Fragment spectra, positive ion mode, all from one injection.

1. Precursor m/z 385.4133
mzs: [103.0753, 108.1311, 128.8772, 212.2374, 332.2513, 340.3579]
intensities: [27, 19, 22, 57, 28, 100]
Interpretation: Mass differences fit C2H7N to 340.3579. Tentative formulas, best first: C24H53N2O+, score 0.11. Retention 2973 s.

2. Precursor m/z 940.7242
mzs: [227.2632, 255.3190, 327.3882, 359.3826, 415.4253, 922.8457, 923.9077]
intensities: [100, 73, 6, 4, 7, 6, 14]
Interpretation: Ion formula C50H102NO14+; adduct and structure open. This scan alone may not settle the call. Some main peaks are unassigned, so the spectrum may be mixed. Retention 2974 s.

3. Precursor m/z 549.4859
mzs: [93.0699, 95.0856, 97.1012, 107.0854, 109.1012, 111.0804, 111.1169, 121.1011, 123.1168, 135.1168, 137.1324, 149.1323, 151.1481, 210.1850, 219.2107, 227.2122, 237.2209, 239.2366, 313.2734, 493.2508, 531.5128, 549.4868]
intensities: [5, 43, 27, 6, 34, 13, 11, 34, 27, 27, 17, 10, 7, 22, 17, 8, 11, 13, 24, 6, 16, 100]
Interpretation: Assigned ions: 135.1168 C10H15+, 123.1168 C9H15+, 121.1011 C9H13+, 109.1012 C8H13+, 97.1012 C7H13+, 95.0856 C7H11+. Ion C35H65O4+, likely [M+H-H2O]+ of C35H66O5; structure open. Likely class: Glycerolipids. Estimated probability 0.89. Retention 2976 s.

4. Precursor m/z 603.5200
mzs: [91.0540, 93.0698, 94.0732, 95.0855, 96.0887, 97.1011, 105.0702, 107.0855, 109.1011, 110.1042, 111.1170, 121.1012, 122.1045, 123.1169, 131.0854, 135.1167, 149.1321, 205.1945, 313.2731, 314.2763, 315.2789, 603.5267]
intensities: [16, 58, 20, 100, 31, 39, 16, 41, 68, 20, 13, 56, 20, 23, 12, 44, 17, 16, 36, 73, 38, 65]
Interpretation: Fragments with one fitting formula: 135.1167 C10H15+, 121.1012 C9H13+, 109.1011 C8H13+, 95.0855 C7H11+, 93.0698 C7H9+. Retention 2994 s.

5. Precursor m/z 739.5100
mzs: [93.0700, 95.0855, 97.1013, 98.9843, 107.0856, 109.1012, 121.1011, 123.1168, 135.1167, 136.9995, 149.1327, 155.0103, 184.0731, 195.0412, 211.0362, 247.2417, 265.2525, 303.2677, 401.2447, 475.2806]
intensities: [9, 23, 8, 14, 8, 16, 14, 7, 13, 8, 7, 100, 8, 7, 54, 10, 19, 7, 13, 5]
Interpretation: Fragments with one fitting formula: 135.1167 C10H15+, 121.1011 C9H13+, 109.1012 C8H13+, 95.0855 C7H11+, 93.0700 C7H9+. Tentative formulas, best first: C38H76O11P+, score 0.18; C43H72NaO8+, score 0.08. Retention 3002 s.

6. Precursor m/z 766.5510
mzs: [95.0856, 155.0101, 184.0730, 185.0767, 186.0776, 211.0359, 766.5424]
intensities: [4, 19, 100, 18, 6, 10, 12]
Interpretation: Main product ions: 211.0359 C6H12O6P+, 184.0730 C5H15NO4P+, 155.0101 C3H8O5P+, 95.0856 C7H11+. A weak lead: PE 35:0;O2, C40H80NO10P, [M+H]+. Estimated probability 0.65. Retention 3009 s.

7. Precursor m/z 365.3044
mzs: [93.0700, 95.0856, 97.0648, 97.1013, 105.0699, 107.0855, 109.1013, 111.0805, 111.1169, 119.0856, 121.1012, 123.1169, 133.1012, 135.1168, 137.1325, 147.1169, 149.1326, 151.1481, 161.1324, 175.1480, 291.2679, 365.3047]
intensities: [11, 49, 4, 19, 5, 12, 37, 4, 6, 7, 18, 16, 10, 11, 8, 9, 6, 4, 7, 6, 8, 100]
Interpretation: A weak lead: MG 20:2, C23H42O4, [M+H-H2O]+. Estimated probability 0.50. Retention 3011 s.

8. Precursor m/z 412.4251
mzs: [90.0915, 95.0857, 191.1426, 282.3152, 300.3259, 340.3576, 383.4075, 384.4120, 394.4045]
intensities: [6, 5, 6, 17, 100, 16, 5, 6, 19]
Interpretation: Fragments with one fitting formula: 90.0915 C4H12NO+. Tentative formulas, best first: C25H54N3O+, score 0.08. Retention 3019 s.

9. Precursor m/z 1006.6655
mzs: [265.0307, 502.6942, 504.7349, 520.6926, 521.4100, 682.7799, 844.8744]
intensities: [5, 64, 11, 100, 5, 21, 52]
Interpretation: Ion formula C52H96NO17+; adduct and structure open. This scan alone may not settle the call. Some main peaks are unassigned, so the spectrum may be mixed. Retention 3022 s.

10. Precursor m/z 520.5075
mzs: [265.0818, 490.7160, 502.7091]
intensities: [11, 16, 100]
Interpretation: Ion formula C34H66NO2+; adduct and structure open. This scan alone may not settle the call. Some main peaks are unassigned, so the spectrum may be mixed. Retention 3024 s.

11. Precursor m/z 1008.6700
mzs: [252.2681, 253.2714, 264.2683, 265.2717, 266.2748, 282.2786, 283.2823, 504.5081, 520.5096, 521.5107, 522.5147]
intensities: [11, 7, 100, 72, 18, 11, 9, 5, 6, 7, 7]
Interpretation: Tentatively iGb3Cer d18:1/16:0, CCCCCCCCCCCCCC=CC(O)C(COC1OC(CO)C(OC2OC(CO)C(O)C(OC3OC(CO)C(O)C(O)C3O)C2O)C(O)C1O)NC(=O)CCCCCCCCCCCCCCC or a related isomer (C52H97NO18, [M+H-H2O]+). What was isolated is the M+2 isotope of that ion. Estimated probability 0.52. Retention 3024 s.

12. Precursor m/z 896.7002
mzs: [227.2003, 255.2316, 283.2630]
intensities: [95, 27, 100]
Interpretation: Tentatively CCCCCCCCCCCCCCCC(=O)OCCOCCOCCOCCOCCOCCOCCOCCOCCOCCOC(=O)CCCCCCCCCCC or a related isomer (C48H94O13, [M+NH4]+). Estimated probability 0.59. Retention 3027 s.
Chance of each structure for C48H94O13 [M+NH4]+: 0.59 CCCCCCCCCCCCCCCC(=O)OCCOCCOCCOCCOCCOCCOCCOCCOCCOCCOC(=O)CCCCCCCCCCC | 0.41 something else

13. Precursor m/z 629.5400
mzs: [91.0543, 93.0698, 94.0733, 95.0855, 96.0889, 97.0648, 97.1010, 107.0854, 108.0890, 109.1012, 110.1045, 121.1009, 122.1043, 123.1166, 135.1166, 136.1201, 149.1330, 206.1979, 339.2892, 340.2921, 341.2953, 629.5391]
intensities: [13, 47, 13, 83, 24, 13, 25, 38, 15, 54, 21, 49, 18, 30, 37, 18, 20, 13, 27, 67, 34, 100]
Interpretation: Ion formula probably C41H71O4+. Retention 3034 s.

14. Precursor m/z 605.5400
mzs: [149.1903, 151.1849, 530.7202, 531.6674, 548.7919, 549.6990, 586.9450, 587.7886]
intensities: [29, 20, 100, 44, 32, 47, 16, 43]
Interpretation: Reads as inorganic or metal-containing ion. Estimated probability 0.65. Retention 3038 s.

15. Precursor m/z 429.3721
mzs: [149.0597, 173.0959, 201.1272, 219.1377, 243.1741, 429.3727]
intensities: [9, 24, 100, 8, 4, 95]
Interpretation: Peaks explained: 201.1272 C14H17O+, 173.0959 C12H13O+, 149.0597 C9H9O2+. Ion formula probably C29H49O2+. Estimated probability 0.68. Retention 3055 s.

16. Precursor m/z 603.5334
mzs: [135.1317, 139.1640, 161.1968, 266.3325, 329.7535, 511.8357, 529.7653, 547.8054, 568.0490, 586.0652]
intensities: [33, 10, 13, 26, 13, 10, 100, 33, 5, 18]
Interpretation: Ion formula C39H71O4+; adduct and structure open. This scan alone may not settle the call. Retention 3057 s.

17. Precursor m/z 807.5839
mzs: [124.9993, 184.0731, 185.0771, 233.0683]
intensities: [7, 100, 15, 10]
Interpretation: Probably PC 34:2;O2, C42H80NO10P, as [M+NH4]+. Estimated probability 0.83. Retention 3058 s.

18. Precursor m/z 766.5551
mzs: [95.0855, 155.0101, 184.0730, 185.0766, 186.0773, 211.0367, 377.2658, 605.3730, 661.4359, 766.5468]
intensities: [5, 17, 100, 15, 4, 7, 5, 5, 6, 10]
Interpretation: Ion formula probably C40H81NO10P+. This scan alone may not settle the call. Estimated probability 0.59. Retention 3072 s.

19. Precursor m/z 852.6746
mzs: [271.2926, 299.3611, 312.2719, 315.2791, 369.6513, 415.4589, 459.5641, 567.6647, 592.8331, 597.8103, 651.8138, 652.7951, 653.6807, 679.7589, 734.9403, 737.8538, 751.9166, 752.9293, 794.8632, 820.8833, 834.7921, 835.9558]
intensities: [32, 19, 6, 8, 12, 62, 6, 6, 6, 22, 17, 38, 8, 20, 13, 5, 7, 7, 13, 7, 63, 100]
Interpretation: Ion formula C46H94NO12+; adduct and structure open. This scan alone may not settle the call. Some main peaks are unassigned, so the spectrum may be mixed. Retention 3077 s.

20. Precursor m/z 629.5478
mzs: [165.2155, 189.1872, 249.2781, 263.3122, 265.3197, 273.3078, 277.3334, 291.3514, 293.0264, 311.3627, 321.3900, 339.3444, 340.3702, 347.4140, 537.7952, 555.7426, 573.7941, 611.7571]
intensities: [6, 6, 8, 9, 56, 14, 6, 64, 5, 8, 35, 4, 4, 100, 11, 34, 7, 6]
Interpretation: Ion formula C41H73O4+; adduct and structure open. This scan alone may not settle the call. Some main peaks are unassigned, so the spectrum may be mixed. Retention 3094 s.

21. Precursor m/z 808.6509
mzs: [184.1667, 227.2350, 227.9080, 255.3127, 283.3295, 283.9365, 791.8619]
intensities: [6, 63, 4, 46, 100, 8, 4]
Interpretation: Ion formula C44H90NO11+; adduct and structure open. This scan alone may not settle the call. Some main peaks are unassigned, so the spectrum may be mixed. Retention 3130 s.

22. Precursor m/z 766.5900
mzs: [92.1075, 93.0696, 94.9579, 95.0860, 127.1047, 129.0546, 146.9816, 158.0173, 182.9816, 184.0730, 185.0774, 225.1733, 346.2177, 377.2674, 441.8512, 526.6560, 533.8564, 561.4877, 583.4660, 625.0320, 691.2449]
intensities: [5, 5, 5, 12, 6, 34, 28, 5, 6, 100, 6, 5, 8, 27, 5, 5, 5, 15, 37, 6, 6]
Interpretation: Fragments with one fitting formula: 95.0860 C7H11+, 93.0696 C7H9+. Retention 3134 s.

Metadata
Species: Homo sapiens
Mass spectrometer: LTQ Orbitrap Velos
Material: primary human airway epithelial cells
Treatment: mock infection
Method: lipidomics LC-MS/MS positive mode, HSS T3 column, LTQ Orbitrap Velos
Time: 0 h
Title: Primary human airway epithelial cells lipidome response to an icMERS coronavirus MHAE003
